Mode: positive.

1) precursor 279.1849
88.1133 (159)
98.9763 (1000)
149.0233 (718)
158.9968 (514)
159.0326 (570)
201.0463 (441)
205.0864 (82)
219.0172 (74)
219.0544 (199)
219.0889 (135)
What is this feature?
Reads as calcium adduct ion (CaC12H31O4+). (p = 0.51). tR 3.6 min.

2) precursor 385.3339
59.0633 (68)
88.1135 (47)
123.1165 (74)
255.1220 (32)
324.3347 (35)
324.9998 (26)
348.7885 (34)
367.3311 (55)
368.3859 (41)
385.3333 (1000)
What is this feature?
Fragments with one fitting formula: 88.1135 C5H14N+. tR 3.9 min.

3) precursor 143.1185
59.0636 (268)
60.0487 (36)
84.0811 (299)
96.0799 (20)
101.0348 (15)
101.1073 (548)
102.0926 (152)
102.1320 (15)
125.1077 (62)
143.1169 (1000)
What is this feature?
C7H15N2O+; most likely C7H14N2O as [M+H]+. No structure assigned. (p = 0.82). tR 4.3 min.
Peak formulas, by exact mass: 84.0811 C5H10N+; 101.1073 C5H13N2+; 102.0926 C5H12NO+; 125.1077 C7H13N2+; 143.1169 C7H15N2O+ precursor

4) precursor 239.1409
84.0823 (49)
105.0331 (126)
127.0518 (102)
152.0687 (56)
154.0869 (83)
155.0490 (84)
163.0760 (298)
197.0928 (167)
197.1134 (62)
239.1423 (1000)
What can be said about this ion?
Precursor loses C3H6 to 197.0928. Fragments with one fitting formula: 84.0823 C5H10N+. Commonly read as 84.0823 (lysine or pipecolate immonium), though other structures fit. tR 4.5 min.

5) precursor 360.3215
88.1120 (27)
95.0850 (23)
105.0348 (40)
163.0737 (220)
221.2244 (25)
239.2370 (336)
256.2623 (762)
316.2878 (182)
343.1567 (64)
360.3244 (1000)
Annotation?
Best ion formula, uncertain: C22H43NNaO+. This ion alone may not settle the call. (p = 0.56). tR 4.5 min.
Peak formulas, by exact mass: 239.2370 C16H31O+; 256.2623 C16H34NO+; 360.3244 C22H43NNaO+ precursor

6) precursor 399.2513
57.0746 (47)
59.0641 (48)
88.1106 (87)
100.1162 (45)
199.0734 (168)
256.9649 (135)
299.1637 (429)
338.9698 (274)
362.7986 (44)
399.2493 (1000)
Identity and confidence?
Likely Tri(butoxyethyl)phosphate, CCCCOCCOP(=O)(OCCOCCCC)OCCOCCCC or a close isomer (C18H39O7P, [M+H]+). tR 4.7 min.

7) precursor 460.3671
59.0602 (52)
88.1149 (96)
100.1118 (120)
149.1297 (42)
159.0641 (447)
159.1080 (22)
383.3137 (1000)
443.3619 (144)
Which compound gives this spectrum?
Best ion formula, uncertain: C25H50NO6+. tR 4.7 min.
Peak formulas, by exact mass: 159.0641 C7H11O4+; 383.3137 C23H43O4+

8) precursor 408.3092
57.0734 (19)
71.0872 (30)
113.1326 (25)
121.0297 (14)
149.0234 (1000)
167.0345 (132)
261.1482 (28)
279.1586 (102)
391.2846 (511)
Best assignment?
C24H42NO4+; most likely C24H38O4 as [M+NH4]+. No structure assigned. Class: Benzene and substituted derivatives. (p = 0.87). tR 4.8 min.
Peak formulas, by exact mass: 149.0234 C8H5O3+; 167.0345 C8H7O4+; 279.1586 C16H23O4+; 391.2846 C24H39O4+
Possible structures for C24H38O4 [M+NH4]+ (probability): Bis(2-ethylhexyl) terephthalate, CCCCC(CC)COC(=O)c1ccc(C(=O)OCC(CC)CCCC)cc1, p=0.30; bis(2-ethylhexyl) benzene-1,3-dicarboxylate, CCCCC(CC)COC(=O)c1cccc(C(=O)OCC(CC)CCCC)c1, p=0.09; dioctyl benzene-1,4-dicarboxylate, CCCCCCCCOC(=O)c1ccc(C(=O)OCCCCCCCC)cc1, p=0.06; bis(6-methylheptyl) benzene-1,3-dicarboxylate, CC(C)CCCCCOC(=O)c1cccc(C(=O)OCCCCCC(C)C)c1, p=0.04; dioctyl benzene-1,3-dicarboxylate, CCCCCCCCOC(=O)c1cccc(C(=O)OCCCCCCCC)c1, p=0.04; other, p=0.47

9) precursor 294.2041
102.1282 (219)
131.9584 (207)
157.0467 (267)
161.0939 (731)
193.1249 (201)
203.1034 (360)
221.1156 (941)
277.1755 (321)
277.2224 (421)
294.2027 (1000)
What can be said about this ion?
Fragments with one fitting formula: 102.1282 C6H16N+. tR 5.3 min.

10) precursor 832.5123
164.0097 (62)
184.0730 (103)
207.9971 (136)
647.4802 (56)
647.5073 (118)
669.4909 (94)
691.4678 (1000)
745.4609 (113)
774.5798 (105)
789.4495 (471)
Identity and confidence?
Probably PS 38:5, C44H76NO10P, as [M+Na]+. This ion alone may not settle the call. (p = 0.84). tR 5.3 min.
Peak formulas, by exact mass: 207.9971 C3H8NNaO6P+

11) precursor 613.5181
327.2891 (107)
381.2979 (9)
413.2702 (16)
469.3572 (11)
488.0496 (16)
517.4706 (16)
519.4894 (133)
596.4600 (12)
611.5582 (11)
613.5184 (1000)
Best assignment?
Tentative formulas, best first: C35H69N2O6+ (62% of fragment height). tR 5.5 min.

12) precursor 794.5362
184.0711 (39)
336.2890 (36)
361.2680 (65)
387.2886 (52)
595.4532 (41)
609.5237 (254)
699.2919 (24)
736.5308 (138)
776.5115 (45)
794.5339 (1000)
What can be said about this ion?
Probably PS O-38:6, C44H76NO9P, as [M+H]+. (p = 0.79). tR 5.5 min.
Peak formulas, by exact mass: 336.2890 C21H38NO2+; 387.2886 C25H39O3+; 794.5339 C44H77NO9P+ precursor

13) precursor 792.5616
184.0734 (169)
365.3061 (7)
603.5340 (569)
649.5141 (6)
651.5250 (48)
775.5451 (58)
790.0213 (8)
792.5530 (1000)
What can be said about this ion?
Best ion formula, uncertain: C45H79NO8P+. tR 5.9 min.
Peak formulas, by exact mass: 184.0734 C5H15NO4P+; 603.5340 C39H71O4+; 792.5530 C45H79NO8P+ precursor

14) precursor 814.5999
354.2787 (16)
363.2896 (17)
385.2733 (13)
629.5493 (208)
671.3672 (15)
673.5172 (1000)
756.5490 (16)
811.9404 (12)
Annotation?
Tentatively the lipid PS 39:1 (C45H86NO10P, [M+H-H2O]+). (p = 0.62). tR 6.1 min.
Peak formulas, by exact mass: 629.5493 C41H73O4+; 673.5172 C38H74O7P+

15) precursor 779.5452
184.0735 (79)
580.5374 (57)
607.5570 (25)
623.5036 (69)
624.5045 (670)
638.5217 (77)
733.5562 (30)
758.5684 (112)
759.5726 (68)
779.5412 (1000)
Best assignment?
Best ion formula, uncertain: C42H81KN2O6P+. This ion alone may not settle the call. (p = 0.63). tR 6.3 min.

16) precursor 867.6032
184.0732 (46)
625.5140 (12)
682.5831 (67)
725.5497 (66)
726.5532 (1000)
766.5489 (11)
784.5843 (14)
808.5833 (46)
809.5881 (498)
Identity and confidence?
Best ion formula, uncertain: C48H85NO10P+. What was isolated is the M+1 isotope of that ion. tR 6.5 min.

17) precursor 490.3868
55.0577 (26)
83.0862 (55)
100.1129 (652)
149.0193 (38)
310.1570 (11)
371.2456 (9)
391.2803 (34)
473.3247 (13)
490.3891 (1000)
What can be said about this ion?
C30H52NO4+; most likely C30H51NO4 as [M+H]+. No structure assigned. Class: Steroids and steroid derivatives. (p = 0.79). tR 6.5 min.
Peak formulas, by exact mass: 83.0862 C6H11+; 100.1129 C6H14N+; 490.3891 C30H52NO4+ precursor

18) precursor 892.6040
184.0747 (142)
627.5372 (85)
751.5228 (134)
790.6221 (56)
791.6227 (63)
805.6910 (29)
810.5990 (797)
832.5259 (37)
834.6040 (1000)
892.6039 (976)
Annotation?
Tentatively the lipid PS 42:3 (C48H88NO10P, [M+Na]+). This ion alone may not settle the call. (p = 0.66). tR 7.6 min.

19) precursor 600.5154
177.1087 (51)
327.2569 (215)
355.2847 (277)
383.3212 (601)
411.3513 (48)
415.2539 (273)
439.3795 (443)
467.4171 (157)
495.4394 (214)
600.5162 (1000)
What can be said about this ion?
Composition C35H70NO6+; not identified further. Class: Glycerolipids. A better scan would help confirm this. (p = 0.96). tR 7.8 min.
Peak formulas, by exact mass: 355.2847 C21H39O4+; 439.3795 C27H51O4+; 495.4394 C31H59O4+; 600.5162 C35H70NO6+ precursor

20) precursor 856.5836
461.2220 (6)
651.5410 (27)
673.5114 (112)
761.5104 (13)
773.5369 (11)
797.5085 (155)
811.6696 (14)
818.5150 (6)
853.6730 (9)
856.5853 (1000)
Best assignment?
C48H84NNaO8P+; most likely C48H84NO8P as [M+Na]+. No structure assigned. Class: Glycerophospholipids. (p = 0.86). tR 7.8 min.
Peak formulas, by exact mass: 797.5085 C45H75NaO8P+; 856.5853 C48H84NNaO8P+ precursor

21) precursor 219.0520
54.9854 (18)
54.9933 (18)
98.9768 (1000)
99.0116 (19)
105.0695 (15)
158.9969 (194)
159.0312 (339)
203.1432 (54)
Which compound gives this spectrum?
Reads as metal adduct ion. (p = 0.60). tR 7.9 min.

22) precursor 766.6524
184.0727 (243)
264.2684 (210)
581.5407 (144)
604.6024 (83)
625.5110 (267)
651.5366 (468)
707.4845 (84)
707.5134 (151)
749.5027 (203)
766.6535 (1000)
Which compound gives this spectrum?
Precursor loses C6H10O5 to 604.6024. tR 7.9 min.

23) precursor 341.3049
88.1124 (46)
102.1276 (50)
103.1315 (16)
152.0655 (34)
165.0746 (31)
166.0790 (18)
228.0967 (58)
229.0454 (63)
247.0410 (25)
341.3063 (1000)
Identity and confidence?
Best ion formula, uncertain: C21H41O3+. A better scan would help confirm this. tR 8.0 min.

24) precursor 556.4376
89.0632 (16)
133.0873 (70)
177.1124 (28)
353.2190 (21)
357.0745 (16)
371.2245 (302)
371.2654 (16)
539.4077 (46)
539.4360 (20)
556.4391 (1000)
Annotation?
[M+NH4]+ of C28H58O9; a weak lead is Octaethylene glycol monododecyl ether, CCCCCCCCCCCCOCCOCCOCCOCCOCCOCCOCCOCCO or something close to it. Class: Organooxygen compounds. (p = 0.51). tR 8.0 min.
Peak formulas, by exact mass: 133.0873 C6H13O3+; 177.1124 C8H17O4+; 371.2245 C16H35O9+; 556.4391 C28H62NO9+ precursor
Possible structures for C28H58O9 [M+NH4]+ (probability): Octaethylene glycol monododecyl ether, CCCCCCCCCCCCOCCOCCOCCOCCOCCOCCOCCOCCO, p=0.41; other, p=0.59

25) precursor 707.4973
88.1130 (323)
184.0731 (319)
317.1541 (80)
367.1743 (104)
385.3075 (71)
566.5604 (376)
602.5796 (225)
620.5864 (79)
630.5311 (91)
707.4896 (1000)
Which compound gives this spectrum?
Fragments with one fitting formula: 88.1130 C5H14N+. tR 8.0 min.

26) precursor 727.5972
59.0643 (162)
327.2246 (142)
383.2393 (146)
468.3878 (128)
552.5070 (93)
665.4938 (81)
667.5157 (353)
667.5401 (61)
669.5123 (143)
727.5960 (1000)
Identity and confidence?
Best ion formula, uncertain: C45H79N2O5+. This ion alone may not settle the call. (p = 0.67). tR 8.0 min.
Peak formulas, by exact mass: 383.2393 C28H31O+; 468.3878 C31H50NO2+; 667.5401 C42H71N2O4+; 727.5960 C45H79N2O5+ precursor

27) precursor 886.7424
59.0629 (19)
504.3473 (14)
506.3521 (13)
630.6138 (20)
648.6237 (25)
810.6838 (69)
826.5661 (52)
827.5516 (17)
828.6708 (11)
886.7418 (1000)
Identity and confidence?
Best ion formula, uncertain: C50H100N3O9+. This ion alone may not settle the call. (p = 0.62). tR 8.2 min.
Peak formulas, by exact mass: 648.6237 C42H82NO3+; 810.6838 C48H92NO8+; 828.6708 C46H90N3O9+; 886.7418 C50H100N3O9+ precursor

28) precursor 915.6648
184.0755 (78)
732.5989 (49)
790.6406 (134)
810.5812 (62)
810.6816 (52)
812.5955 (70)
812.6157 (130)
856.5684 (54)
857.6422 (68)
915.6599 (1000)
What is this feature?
Best ion formula, uncertain: C51H93N2NaO8P+. This ion alone may not settle the call. (p = 0.67). tR 8.2 min.
Peak formulas, by exact mass: 184.0755 C12H10NO+; 857.6422 C50H91NaO7P+; 915.6599 C51H93N2NaO8P+ precursor

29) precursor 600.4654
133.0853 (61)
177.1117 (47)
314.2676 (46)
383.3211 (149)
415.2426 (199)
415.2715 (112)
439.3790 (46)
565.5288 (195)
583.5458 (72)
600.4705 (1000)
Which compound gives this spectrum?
Composition C30H66NO10+; not identified further. A better scan would help confirm this. tR 8.4 min.

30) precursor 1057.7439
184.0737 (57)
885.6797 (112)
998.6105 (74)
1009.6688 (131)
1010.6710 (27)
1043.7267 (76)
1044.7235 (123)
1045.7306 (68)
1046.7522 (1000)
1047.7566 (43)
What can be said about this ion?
Best ion formula, uncertain: C62H103N2NaO8P+. This ion alone may not settle the call. tR 8.7 min.

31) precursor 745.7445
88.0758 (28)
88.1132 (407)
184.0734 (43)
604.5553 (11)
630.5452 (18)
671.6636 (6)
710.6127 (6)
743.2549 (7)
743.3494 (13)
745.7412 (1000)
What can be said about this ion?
Fragments with one fitting formula: 88.1132 C5H14N+, 88.0758 C4H10NO+. tR 9.2 min.

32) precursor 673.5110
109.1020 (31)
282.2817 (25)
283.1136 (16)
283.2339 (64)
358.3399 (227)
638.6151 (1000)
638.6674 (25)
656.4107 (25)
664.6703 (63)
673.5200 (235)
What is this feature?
Reads as inorganic or metal-containing ion. (p = 0.80). tR 9.2 min.

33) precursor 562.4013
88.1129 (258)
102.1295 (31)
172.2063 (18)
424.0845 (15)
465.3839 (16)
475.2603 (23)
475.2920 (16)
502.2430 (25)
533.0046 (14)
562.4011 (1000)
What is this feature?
Fragments with one fitting formula: 172.2063 C11H26N+, 88.1129 C5H14N+. tR 9.6 min.

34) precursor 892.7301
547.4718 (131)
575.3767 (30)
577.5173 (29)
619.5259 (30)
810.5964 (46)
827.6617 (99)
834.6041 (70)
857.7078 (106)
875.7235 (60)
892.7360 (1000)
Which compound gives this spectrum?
C57H98NO6+; most likely C57H94O6 as [M+NH4]+. No structure assigned. (p = 0.84). tR 9.9 min.
Peak formulas, by exact mass: 547.4718 C35H63O4+; 577.5173 C37H69O4+; 619.5259 C39H71O5+; 857.7078 C57H93O5+; 892.7360 C57H98NO6+ precursor

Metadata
Organism or sample type: Mus musculus
Enos background: +/+
Material: retina
Health: diabetic
Genotype: db/db
Title: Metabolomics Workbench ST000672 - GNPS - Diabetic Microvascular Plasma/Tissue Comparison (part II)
